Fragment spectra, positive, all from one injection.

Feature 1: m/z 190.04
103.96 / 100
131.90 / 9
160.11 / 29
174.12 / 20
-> Reads as inorganic or metal-containing ion. A better scan would help confirm this. Retention time: 1110 s.

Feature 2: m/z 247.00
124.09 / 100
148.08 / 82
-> Reads as inorganic or metal-containing ion. A better scan would help confirm this. Retention time: 1119 s.

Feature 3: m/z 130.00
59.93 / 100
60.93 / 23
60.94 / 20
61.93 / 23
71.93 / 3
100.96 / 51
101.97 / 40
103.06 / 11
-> Reads as inorganic or metal-containing ion. A better scan would help confirm this. Retention time: 1111 s.

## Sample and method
Acquired on: ABI Sciex 5600 TripleTOF
Run type: standard
Sample: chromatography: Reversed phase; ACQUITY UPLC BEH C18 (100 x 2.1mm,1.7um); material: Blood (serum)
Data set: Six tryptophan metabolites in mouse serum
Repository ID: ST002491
